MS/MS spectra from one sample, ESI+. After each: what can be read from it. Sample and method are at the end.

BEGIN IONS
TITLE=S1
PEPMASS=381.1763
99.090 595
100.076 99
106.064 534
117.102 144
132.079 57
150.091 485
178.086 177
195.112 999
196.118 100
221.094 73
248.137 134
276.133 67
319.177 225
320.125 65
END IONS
Likely formula C17H24N4O6 ([M+H]+, ion C17H25N4O6+). This scan alone may not settle the call. RT = 2.3 min.
Assigned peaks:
  99.090 C5H11N2+
  100.076 C5H10NO+
  106.064 C7H8N+
  117.102 C5H13N2O+
  150.091 C9H12NO+
  178.086 C10H12NO2+
  195.112 C10H15N2O2+ (loss of C7H10N2O4)
  248.137 C13H18N3O2+ (loss of C4H7NO4)
  276.133 C14H18N3O3+ (loss of C3H7NO3)
  319.177 C16H23N4O3+ (loss of CH2O3)

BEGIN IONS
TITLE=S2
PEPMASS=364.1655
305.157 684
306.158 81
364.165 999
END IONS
Tentative composition C21H22N3O3+. This scan alone may not settle the call. RT = 2.6 min

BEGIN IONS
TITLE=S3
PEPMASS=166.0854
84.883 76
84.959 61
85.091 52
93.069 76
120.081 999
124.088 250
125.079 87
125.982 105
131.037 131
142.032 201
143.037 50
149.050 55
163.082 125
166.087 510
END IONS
Likely formula C9H11NO2 ([M+H]+, ion C9H12NO2+). RT = 2.6 min.
Assigned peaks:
  93.069 C7H9+ (loss of C2H3NO2)
  120.081 C8H10N+ (loss of CH2O2)
  166.087 C9H12NO2+ (precursor)

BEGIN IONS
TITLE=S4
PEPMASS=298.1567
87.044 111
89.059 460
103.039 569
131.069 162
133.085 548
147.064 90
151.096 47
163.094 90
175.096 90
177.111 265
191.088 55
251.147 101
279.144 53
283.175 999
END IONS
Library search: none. Formula: undetermined. By mass alone: 89.059 C4H9O2+, 87.044 C4H7O2+. Possible markers: 89.059 (polyethylene glycol unit). RT = 2.4 min

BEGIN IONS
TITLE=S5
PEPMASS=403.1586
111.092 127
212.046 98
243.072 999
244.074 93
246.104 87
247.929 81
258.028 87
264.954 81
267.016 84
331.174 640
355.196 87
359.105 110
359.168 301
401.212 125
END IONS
Likely formula C17H24N4O6 ([M+Na]+, ion C17H24N4NaO6+). Class: Polypeptides. Another ion of the same compound would help confirm this. RT = 2.3 min.
Assigned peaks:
  111.092 C6H11N2+
  246.104 C7H17N3NaO5+ (loss of C10H7NO)
  359.105 C15H18N3NaO6+•
  359.168 C16H24N4NaO4+ (loss of CO2)

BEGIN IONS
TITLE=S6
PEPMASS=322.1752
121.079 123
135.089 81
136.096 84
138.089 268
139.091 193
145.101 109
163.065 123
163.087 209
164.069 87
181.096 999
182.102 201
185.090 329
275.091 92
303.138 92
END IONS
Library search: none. Formula: undetermined. By mass alone: 145.101 C11H13+, 136.096 C5H14NO3+. RT = 2.6 min

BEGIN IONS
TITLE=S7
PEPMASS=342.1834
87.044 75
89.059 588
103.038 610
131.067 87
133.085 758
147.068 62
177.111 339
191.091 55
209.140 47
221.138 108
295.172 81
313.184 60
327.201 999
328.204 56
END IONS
Probably not a sample metabolite as such: magnesium adduct ion, MgC18H28N3S+. RT = 2.6 min

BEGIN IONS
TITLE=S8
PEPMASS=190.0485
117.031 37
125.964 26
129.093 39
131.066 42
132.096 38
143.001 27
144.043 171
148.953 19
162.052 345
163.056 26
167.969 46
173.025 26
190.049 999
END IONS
Tentative composition C10H8NO3+. This scan alone may not settle the call. RT = 2.2 min

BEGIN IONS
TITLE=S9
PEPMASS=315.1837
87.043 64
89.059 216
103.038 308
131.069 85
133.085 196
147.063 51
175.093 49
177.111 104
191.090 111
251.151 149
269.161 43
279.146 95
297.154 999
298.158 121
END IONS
Probably not a sample metabolite as such: magnesium adduct ion, MgC15H31O3S+. RT = 2.4 min

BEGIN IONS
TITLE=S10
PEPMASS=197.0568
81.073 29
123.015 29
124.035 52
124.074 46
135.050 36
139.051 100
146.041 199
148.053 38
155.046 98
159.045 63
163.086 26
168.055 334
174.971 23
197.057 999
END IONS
Tentative composition C11H10NaO2+. Another ion of the same compound would help confirm this. RT = 2.6 min

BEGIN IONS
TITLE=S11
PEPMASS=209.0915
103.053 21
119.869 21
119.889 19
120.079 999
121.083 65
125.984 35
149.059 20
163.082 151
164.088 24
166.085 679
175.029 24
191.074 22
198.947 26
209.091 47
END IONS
Tentative composition C10H13N2O3+. Another ion of the same compound would help confirm this. RT = 2.6 min.
Assigned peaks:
  120.079 C8H10N+ (loss of C2H3NO3)
  166.085 C9H12NO2+ (loss of HNCO)
  209.091 C10H13N2O3+ (precursor)

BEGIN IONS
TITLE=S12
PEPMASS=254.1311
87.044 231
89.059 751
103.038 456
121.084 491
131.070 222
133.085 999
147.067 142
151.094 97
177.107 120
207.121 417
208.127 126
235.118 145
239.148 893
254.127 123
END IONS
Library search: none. Formula: undetermined. RT = 2.2 min

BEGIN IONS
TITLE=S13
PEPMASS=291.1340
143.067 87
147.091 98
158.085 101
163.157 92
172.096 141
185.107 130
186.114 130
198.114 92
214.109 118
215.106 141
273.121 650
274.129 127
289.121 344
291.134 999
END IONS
Likely formula C15H18N2O4 ([M+H]+, ion C15H19N2O4+). RT = 2.4 min.
Assigned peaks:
  147.091 C9H11N2+ (loss of C6H8O4)
  172.096 C8H14NO3+ (loss of C7H5NO)
  185.107 C12H13N2+ (loss of C3H6O4)
  186.114 C12H14N2+•
  198.114 C13H14N2+•
  214.109 C13H14N2O+•
  215.106 C14H15O2+ (loss of CH4N2O2)
  273.121 C15H17N2O3+ (loss of H2O)
  274.129 C15H18N2O3+•
  291.134 C15H19N2O4+ (precursor)

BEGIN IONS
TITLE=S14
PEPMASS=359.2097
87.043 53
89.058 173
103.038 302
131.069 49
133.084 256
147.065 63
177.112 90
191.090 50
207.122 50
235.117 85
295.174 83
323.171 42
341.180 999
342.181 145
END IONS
Probably not a sample metabolite as such: magnesium adduct ion, MgC17H35O4S+. RT = 2.6 min

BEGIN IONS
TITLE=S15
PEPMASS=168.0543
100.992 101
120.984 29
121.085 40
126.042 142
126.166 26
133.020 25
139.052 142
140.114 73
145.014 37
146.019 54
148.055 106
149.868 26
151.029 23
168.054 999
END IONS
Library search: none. Formula: undetermined. Neutral losses: C2H2O to 126.042. By mass alone: 121.085 C5H13O3+. RT = 2.4 min

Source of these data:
Sample origin: Homo sapiens
Mass spectrometer: maXis
Preparation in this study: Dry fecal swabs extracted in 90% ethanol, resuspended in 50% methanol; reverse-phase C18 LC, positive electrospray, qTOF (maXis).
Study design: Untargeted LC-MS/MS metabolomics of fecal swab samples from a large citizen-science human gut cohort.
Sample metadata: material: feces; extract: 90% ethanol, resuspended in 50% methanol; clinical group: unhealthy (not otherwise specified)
Data set: AmericanGut3K dataset
